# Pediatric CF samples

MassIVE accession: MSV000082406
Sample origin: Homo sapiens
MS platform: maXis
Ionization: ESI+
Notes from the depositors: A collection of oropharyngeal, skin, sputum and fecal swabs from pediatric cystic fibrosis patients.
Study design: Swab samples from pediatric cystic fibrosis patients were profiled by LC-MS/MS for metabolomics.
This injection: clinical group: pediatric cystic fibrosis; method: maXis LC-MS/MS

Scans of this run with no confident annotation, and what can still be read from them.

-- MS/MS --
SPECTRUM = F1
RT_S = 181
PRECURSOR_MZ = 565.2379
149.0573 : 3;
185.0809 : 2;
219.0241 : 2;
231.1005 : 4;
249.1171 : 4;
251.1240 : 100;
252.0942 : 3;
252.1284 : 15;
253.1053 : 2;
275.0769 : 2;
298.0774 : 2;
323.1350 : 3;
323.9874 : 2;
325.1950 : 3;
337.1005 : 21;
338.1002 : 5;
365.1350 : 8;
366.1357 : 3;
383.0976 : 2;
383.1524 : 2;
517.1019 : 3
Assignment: Ion formula probably C30H38NaO9+. Confidence 0.57.
Annotated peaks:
  m/z 231.1005 C14H15O3+
  m/z 251.1240 C12H20NaO4+
  m/z 365.1350 C20H22NaO5+

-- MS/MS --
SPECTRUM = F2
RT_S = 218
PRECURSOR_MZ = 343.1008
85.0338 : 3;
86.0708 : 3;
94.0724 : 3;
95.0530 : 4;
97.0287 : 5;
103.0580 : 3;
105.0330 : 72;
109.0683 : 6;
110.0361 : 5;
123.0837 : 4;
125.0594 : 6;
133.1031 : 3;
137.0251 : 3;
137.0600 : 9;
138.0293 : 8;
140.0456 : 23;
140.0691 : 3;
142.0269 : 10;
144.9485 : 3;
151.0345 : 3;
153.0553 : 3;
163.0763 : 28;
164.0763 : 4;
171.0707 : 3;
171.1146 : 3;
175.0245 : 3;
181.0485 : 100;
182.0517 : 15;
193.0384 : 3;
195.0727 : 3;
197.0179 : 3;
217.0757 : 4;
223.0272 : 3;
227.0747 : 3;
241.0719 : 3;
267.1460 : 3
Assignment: [M+H-H2O]+ of C15H20O10; a weak lead is COc1cc(C(=O)OCC2OC(O)C(O)C(O)C2O)cc(OC)c1O or something close to it. Confidence 0.50.
Annotated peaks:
  m/z 97.0287 C5H5O2+
  m/z 105.0330 C7H5O+
  m/z 125.0594 C7H9O2+
  m/z 137.0600 C8H9O2+
  m/z 140.0456 C7H8O3+•
  m/z 181.0485 C9H9O4+ loss of C6H10O5
Ranked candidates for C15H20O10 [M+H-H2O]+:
  COc1cc(C(=O)OCC2OC(O)C(O)C(O)C2O)cc(OC)c1O: 0.29
  Benzoic acid + 1O, 2MeO, O-Hex, COc1cc(C(=O)OC2OC(CO)C(O)C(O)C2O)cc(OC)c1O: 0.08
  COc1cc(C(=O)OC2C(O)OC(CO)C(O)C2O)cc(OC)c1O: 0.05
  COc1cc(C(=O)OC2C(O)C(O)OC(CO)C2O)cc(OC)c1O (in silico): 0.04
  other: 0.54

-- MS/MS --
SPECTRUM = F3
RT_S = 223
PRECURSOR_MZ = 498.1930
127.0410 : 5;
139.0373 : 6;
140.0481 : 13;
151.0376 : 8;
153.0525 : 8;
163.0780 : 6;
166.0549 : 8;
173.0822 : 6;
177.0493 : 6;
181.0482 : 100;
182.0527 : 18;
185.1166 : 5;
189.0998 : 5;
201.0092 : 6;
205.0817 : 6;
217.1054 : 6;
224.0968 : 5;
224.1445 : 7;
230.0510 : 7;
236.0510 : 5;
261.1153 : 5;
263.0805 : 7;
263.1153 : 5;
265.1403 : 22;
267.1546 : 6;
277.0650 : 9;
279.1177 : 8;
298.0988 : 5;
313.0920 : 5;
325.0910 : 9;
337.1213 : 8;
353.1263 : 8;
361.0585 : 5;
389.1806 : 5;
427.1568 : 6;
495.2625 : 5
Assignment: Ion formula probably C23H32NO11+. This scan alone may not settle the call. Confidence 0.51.
Annotated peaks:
  m/z 151.0376 C8H7O3+
  m/z 181.0482 C9H9O4+
  m/z 185.1166 C10H17O3+
  m/z 217.1054 C10H17O5+
  m/z 230.0510 C5H12NO9+
  m/z 313.0920 C14H17O8+ loss of C9H15NO3
  m/z 325.0910 C15H17O8+ loss of C8H15NO3
  m/z 389.1806 C18H29O9+ loss of C5H3NO2
  m/z 427.1568 C20H27O10+ loss of C3H5NO

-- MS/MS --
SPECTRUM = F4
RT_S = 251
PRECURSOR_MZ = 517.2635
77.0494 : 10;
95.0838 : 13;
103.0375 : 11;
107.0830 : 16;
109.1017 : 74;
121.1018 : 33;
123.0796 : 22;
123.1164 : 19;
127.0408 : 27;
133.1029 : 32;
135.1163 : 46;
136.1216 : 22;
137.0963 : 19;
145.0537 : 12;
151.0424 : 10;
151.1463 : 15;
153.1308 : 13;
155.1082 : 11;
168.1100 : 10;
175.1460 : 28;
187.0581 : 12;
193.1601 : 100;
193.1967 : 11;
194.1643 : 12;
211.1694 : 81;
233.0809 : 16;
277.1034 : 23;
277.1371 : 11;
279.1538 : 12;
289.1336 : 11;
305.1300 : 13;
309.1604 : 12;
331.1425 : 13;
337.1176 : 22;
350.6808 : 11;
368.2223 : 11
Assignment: C25H41O11+; most likely C25H40O11 as [M+H]+. No structure assigned.

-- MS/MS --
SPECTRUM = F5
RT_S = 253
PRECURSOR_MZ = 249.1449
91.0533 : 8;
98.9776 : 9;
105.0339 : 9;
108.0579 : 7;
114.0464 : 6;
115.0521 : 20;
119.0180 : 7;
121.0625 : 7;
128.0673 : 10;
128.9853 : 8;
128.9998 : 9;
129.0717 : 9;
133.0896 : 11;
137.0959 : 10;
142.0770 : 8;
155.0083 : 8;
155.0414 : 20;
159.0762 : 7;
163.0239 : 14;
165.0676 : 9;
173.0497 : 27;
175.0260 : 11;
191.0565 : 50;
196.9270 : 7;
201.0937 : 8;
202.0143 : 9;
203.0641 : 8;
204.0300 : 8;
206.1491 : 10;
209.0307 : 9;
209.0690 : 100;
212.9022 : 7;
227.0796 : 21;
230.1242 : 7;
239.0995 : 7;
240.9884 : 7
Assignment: Ion formula probably C13H22NaO3+. Some main peaks are unassigned, so the spectrum may be mixed.

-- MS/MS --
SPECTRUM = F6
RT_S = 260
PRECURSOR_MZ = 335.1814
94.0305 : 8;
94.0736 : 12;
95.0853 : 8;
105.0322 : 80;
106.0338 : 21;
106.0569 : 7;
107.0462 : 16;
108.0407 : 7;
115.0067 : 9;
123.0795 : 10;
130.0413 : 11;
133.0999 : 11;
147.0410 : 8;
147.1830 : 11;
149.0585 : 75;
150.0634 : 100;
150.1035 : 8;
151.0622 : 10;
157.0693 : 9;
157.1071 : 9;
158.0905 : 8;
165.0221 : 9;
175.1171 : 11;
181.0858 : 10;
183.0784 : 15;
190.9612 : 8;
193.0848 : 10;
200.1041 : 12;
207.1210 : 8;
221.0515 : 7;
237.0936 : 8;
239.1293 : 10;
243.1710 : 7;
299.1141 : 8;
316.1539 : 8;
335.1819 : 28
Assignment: Ion formula probably C17H28NaO5+. This ion alone may not settle the call.

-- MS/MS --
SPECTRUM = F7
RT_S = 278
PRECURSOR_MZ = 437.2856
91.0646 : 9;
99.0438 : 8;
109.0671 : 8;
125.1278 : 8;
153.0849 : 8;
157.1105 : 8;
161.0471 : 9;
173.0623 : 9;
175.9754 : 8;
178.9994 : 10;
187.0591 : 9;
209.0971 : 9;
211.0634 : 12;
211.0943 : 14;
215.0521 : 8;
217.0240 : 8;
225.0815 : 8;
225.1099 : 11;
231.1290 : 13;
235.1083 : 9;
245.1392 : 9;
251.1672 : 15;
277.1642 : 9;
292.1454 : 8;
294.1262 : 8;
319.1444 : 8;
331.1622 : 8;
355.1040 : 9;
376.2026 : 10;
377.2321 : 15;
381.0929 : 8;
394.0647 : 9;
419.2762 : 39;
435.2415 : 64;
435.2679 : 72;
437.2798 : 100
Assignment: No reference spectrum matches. No formula scored well. Mass differences fit H2O to 419.2762. By mass alone: 99.0438 C5H7O2+.

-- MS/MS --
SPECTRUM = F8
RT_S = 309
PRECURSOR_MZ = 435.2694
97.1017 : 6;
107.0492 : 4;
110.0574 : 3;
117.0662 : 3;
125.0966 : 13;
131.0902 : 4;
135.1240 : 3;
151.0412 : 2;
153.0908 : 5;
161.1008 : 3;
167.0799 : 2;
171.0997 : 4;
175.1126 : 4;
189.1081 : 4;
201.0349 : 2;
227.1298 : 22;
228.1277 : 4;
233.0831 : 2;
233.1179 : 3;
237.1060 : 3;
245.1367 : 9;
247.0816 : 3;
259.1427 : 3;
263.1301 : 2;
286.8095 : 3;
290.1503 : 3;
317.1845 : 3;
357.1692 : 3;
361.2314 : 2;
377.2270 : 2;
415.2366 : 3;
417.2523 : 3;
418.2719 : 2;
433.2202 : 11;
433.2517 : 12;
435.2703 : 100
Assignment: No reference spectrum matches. No formula scored well. By mass alone: 107.0492 C7H7O+, 97.1017 C7H13+.

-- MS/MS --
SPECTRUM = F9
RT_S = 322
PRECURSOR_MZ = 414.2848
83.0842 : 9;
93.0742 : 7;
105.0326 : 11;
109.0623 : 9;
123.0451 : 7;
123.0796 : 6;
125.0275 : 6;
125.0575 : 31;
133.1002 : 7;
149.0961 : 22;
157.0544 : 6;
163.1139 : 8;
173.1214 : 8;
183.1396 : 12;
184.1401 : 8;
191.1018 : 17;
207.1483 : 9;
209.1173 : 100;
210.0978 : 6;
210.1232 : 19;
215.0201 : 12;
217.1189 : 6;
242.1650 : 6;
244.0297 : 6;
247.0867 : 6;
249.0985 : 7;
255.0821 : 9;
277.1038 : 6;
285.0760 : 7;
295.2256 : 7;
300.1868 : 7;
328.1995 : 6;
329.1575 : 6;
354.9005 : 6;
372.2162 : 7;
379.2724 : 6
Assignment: C22H40NO6+; most likely C22H36O6 as [M+NH4]+. No structure assigned. Confidence 0.72.
Annotated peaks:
  m/z 105.0326 C7H5O+
  m/z 123.0796 C8H11O+
  m/z 133.1002 C10H13+
  m/z 149.0961 C10H13O+
  m/z 209.1173 C12H17O3+
  m/z 295.2256 C18H31O3+ loss of C4H9NO3

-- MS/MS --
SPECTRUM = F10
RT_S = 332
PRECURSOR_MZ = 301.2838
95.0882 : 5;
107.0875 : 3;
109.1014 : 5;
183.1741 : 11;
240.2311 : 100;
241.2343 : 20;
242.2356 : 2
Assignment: [M+H]+ of C17H36N2O2; probably lauramidopropyl dimethylamine oxide, CCCCCCCCCCCC(=O)NCCC[N+](C)(C)[O-] or a near isomer. Likely class: Fatty Acyls. Confidence 0.74.
Annotated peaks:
  m/z 109.1014 C8H13+ loss of C9H24N2O2
  m/z 183.1741 C12H23O+ loss of C5H14N2O
  m/z 240.2311 C15H30NO+ loss of C2H7NO
Ranked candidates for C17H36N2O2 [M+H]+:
  lauramidopropyl dimethylamine oxide, CCCCCCCCCCCC(=O)NCCC[N+](C)(C)[O-]: 0.74
  other: 0.26

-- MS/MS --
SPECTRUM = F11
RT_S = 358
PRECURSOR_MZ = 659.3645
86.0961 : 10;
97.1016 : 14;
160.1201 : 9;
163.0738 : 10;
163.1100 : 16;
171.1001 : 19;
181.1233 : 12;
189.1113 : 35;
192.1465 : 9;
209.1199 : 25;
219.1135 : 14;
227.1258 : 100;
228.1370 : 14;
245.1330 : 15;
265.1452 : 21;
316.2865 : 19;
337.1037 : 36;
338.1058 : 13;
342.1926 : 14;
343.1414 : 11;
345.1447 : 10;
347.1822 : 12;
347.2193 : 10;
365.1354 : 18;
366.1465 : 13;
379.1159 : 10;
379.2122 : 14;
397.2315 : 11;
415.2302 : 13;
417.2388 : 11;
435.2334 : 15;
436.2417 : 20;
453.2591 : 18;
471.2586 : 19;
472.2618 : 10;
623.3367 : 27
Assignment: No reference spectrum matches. No formula scored well. By mass alone: 97.1016 C7H13+, 86.0961 C5H12N+.

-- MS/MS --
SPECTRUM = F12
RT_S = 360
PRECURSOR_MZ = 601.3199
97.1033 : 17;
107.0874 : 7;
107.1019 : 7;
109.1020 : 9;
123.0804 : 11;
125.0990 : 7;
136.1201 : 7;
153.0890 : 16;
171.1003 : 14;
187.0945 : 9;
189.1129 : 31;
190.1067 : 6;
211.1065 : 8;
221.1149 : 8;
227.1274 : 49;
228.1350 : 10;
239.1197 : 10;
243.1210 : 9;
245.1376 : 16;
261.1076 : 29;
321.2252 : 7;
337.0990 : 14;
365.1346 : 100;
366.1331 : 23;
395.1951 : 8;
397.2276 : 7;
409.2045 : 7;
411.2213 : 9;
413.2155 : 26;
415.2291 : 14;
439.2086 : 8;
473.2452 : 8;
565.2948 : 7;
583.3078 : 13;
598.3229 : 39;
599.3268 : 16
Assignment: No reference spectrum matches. No formula scored well. Mass differences fit H2O to 583.3078. By mass alone: 123.0804 C8H11O+.

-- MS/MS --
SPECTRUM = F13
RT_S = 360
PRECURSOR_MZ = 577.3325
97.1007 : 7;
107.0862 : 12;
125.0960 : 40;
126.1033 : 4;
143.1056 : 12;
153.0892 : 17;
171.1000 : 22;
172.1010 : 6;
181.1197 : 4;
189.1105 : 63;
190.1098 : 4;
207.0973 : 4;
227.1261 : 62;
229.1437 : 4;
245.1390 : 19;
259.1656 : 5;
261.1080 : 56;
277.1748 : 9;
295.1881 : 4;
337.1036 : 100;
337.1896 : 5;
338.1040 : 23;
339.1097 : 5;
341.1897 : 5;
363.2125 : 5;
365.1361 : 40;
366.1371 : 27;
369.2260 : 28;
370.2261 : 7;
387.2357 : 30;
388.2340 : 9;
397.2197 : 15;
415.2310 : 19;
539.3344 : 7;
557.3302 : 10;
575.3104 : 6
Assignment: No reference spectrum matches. No formula scored well. By mass alone: 125.0960 C8H13O+, 97.1007 C7H13+.

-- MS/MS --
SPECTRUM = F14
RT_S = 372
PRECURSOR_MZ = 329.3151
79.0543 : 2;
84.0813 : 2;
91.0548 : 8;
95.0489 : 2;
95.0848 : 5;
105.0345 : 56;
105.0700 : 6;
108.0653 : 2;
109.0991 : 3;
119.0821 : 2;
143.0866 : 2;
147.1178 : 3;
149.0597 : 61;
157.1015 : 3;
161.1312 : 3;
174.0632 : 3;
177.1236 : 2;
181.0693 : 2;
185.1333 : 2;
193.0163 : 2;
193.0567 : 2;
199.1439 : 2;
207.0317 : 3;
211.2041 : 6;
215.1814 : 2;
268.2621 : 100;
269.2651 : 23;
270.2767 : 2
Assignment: [M+H]+ of C19H40N2O2; a weak lead is N,N-dimethyl-3-(tetradecanoylamino)propan-1-amine oxide, CCCCCCCCCCCCCC(=O)NCCC[N+](C)(C)[O-] or something close to it.

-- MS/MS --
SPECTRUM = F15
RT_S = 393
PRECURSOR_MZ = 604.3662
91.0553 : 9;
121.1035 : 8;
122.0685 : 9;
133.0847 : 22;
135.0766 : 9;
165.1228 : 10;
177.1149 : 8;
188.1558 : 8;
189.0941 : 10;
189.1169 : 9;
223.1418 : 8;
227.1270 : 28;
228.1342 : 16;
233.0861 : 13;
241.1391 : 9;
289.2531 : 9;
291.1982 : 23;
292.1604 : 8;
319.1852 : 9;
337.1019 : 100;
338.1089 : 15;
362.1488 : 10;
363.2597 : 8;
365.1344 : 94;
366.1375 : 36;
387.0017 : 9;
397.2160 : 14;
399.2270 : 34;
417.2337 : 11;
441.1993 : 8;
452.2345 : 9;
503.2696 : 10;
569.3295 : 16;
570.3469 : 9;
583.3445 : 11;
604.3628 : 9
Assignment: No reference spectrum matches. No formula scored well. Mass differences fit H2O + NH3 to 569.3295. By mass alone: 165.1228 C6H17N2O3+.

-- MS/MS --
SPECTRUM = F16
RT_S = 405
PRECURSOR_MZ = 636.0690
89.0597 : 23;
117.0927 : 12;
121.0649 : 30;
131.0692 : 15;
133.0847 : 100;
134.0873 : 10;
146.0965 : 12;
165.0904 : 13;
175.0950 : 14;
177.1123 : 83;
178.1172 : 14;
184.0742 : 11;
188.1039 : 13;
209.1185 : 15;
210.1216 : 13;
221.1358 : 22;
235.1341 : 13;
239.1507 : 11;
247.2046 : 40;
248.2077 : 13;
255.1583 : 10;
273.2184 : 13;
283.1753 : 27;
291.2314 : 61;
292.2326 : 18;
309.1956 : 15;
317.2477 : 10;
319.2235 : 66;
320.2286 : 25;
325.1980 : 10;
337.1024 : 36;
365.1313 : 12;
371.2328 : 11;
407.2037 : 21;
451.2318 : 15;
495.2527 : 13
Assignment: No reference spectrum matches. No formula scored well. By mass alone: 146.0965 C10H12N+, 121.0649 C8H9O+, 89.0597 C4H9O2+. Commonly read as 89.0597 (polyethylene glycol unit), though other structures fit.
